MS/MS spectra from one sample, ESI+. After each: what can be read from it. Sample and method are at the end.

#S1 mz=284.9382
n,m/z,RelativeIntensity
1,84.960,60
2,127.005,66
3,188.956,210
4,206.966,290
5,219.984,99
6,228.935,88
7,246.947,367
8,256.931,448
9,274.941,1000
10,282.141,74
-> Likely inorganic or metal-containing ion. Elutes at 0.2 min.

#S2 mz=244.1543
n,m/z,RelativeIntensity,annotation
1,69.034,34,C4H5O+
2,84.044,41,C4H6NO+
3,87.044,83,C4H7O2+
4,97.028,60,C5H5O2+
5,98.060,38,C5H8NO+
6,99.044,34,C5H7O2+
7,100.076,65,C5H10NO+
8,130.050,34,C5H8NO3+
9,138.055,33,
10,144.066,40,
11,162.055,35,
12,173.012,39,
13,180.065,56,
14,186.112,48,C9H16NO3+ loss of C3H6O
15,191.022,38,
16,198.076,42,
17,203.053,107,
18,208.097,34,
19,226.071,111,
20,226.106,105,
21,226.143,172,C12H20NO3+ loss of H2O
22,244.154,1000,C12H22NO4+ precursor
-> Tentative composition C12H22NO4+. Elutes at 0.4 min.

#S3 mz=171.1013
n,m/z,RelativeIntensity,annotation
1,56.965,534,
2,79.054,210,C6H7+ loss of C3H8O3
3,83.049,276,C5H7O+ loss of C4H8O2
4,89.071,176,
5,95.049,180,C6H7O+ loss of C3H8O2
6,97.065,194,C6H9O+ loss of C3H6O2
7,99.080,157,C6H11O+ loss of C3H4O2
8,107.085,206,C8H11+ loss of CH2O2 + H2O
9,109.065,197,C7H9O+ loss of C2H6O2
10,111.044,1000,C6H7O2+ loss of C3H8O
11,111.080,629,C7H11O+ loss of C2H4O2
12,115.039,192,C5H7O3+ loss of C4H8
13,125.060,369,C7H9O2+ loss of C2H6O
14,125.096,240,C8H13O+ loss of CH2O2
15,139.039,688,
16,143.107,178,C8H15O2+ loss of CO
17,148.977,158,
18,153.019,150,
19,153.055,196,
20,153.092,357,C9H13O2+ loss of H2O
21,157.013,942,
22,171.101,302,C9H15O3+ precursor
-> C9H15O3+; most likely C9H14O3 as [M+H]+. No structure assigned. Elutes at 0.7 min.

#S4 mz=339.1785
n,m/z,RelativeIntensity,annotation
1,71.050,56,C4H7O+
2,81.070,59,C6H9+
3,95.086,75,C7H11+
4,99.044,105,C5H7O2+
5,107.085,84,C8H11+
6,109.065,95,C7H9O+
7,111.081,68,C7H11O+
8,123.042,60,C5H8NaO2+
9,123.080,67,C8H11O+
10,125.096,99,C8H13O+
11,127.075,53,C7H11O2+
12,127.112,52,C8H15O+
13,137.096,58,C9H13O+
14,149.097,48,C10H13O+
15,153.091,68,C9H13O2+
16,167.107,71,C10H15O2+
17,261.148,49,C16H21O3+ loss of H7NaO3
18,265.142,57,C13H22NaO4+ loss of C3H6O2
19,285.149,49,
20,303.160,98,
21,321.168,128,
22,339.178,1000,C16H28NaO6+ precursor
-> Tentative composition C16H28NaO6+. Another ion of the same compound would help confirm this. Elutes at 3.1 min.

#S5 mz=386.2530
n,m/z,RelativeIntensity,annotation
1,95.086,93,C7H11+
2,99.044,337,C5H7O2+
3,107.085,115,C8H11+
4,109.065,79,C7H9O+
5,123.081,93,C8H11O+
6,125.096,464,C8H13O+
7,135.081,88,C9H11O+
8,139.075,87,C8H11O2+
9,149.096,112,C10H13O+
10,167.106,108,C10H15O2+
11,177.127,76,C12H17O+
12,183.101,244,C10H15O3+
13,189.127,183,C13H17O+
14,195.101,69,C11H15O3+
15,209.117,214,C12H17O3+
16,223.133,163,C13H19O3+
17,275.164,89,C17H23O3+
18,293.175,166,C17H25O4+ loss of C3H11NO2
19,297.185,77,C20H25O2+ loss of H11NO4
20,315.195,273,C20H27O3+ loss of H9NO3
21,333.206,592,C20H29O4+ loss of 2 H2O + NH3
22,351.217,1000,C20H31O5+ loss of H2O + NH3
-> Tentative composition C20H36NO6+. Elutes at 3.8 min.

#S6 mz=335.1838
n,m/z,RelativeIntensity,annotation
1,81.070,84,C6H9+
2,93.070,92,C7H9+
3,95.086,70,C7H11+
4,99.044,76,C5H7O2+
5,107.086,101,C8H11+
6,109.065,57,C7H9O+
7,109.101,50,C8H13+
8,119.086,83,C9H11+
9,121.065,58,C8H9O+
10,121.101,67,C9H13+
11,123.080,98,C8H11O+
12,125.096,64,C8H13O+
13,127.112,59,C8H15O+
14,133.101,61,C10H13+
15,145.101,63,C11H13+
16,165.052,50,C7H10NaO3+
17,165.127,53,C11H17O+
18,179.105,49,C9H16NaO2+
19,193.120,52,C10H18NaO2+
20,317.176,50,
21,317.211,108,
22,335.183,1000,C17H28NaO5+ precursor
-> Tentative composition C17H28NaO5+. A better scan would help confirm this. Elutes at 4.0 min.
Structure candidates for C17H28O5 [M+Na]+, most likely first: Arteether, CCOC1OC2OC3(C)CCC4C(C)CCC(C1C)C24OO3 (0.17); other (0.83)

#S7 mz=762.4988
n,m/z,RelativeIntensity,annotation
1,67.055,73,C5H7+
2,69.034,73,C4H5O+
3,81.070,87,C6H9+
4,89.060,172,C4H9O2+
5,97.101,394,C7H13+
6,107.086,133,C8H11+
7,109.101,81,C8H13+
8,111.081,68,C7H11O+
9,125.096,429,C8H13O+
10,171.102,89,C9H15O3+
11,189.112,502,C9H17O4+
12,227.128,1000,C12H19O4+
13,245.137,95,C12H21O5+
14,277.215,77,C18H29O2+
15,381.227,86,C21H33O6+
16,397.220,175,
17,399.237,169,C21H35O7+
18,415.232,244,C21H35O8+
19,475.269,69,
20,583.233,90,
21,606.246,73,
22,718.302,78,
-> C39H72NO13+; most likely C39H68O13 as [M+NH4]+. No structure assigned. Elutes at 5.0 min.

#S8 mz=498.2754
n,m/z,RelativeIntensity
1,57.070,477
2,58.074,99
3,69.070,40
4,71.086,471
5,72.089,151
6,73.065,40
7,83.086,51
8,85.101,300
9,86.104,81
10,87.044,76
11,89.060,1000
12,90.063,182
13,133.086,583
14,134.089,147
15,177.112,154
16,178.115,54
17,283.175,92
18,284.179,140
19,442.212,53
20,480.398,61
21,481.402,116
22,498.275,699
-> Tentative composition C24H42NaO9+. The selected precursor is its M+1 isotope peak. Elutes at 6.1 min.

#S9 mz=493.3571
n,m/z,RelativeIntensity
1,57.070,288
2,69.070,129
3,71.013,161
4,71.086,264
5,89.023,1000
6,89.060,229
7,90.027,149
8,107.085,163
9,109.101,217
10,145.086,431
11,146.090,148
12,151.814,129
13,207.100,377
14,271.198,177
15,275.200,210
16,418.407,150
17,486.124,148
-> By mass alone: 145.086 C7H13O3+, 109.101 C8H13+, 107.085 C8H11+, 89.060 C4H9O2+, 89.023 C3H5O3+, 71.086 C5H11+, 71.013 C3H3O2+, 69.070 C5H9+, 57.070 C4H9+. No confident formula. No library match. Elutes at 6.4 min.

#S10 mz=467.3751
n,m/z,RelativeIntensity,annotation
1,55.055,58,C4H7+
2,57.070,311,C4H9+
3,67.055,642,C5H7+
4,69.070,68,C5H9+
5,71.086,213,C5H11+
6,81.070,166,C6H9+
7,83.086,189,C6H11+
8,85.065,59,C5H9O+
9,85.101,209,C6H13+
10,95.085,314,C7H11+
11,97.101,85,C7H13+
12,109.101,1000,C8H13+
13,111.081,47,C7H11O+
14,119.086,85,C9H11+
15,123.117,77,C9H15+
16,126.061,38,
17,137.132,53,C10H17+
18,173.117,233,C9H17O3+
19,239.238,39,
20,318.890,42,
21,454.693,42,
22,467.371,579,C28H51O5+ precursor
-> Tentative composition C28H51O5+. Elutes at 7.1 min.

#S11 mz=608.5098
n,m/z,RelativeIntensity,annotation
1,51.952,50,
2,57.061,53,
3,57.070,117,C4H9+
4,71.086,135,C5H11+
5,71.959,57,
6,89.060,102,
7,171.138,1000,C10H19O2+
8,185.154,255,C11H21O2+
9,507.006,70,
-> Tentative composition C33H70NO8+. Elutes at 7.4 min.

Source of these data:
Organism or sample type: Homo sapiens
Acquired on: Q Exactive
Sample metadata: time: day 4; method: C18 reverse phase, positive ESI, Q Exactive; treatment: bacteriophage therapy with antibiotics; material: nasal cavity swab; clinical group: Staphylococcus aureus device infection; extract: ethanol-water (1:1)
Data set: Bacteriophage
Keywords: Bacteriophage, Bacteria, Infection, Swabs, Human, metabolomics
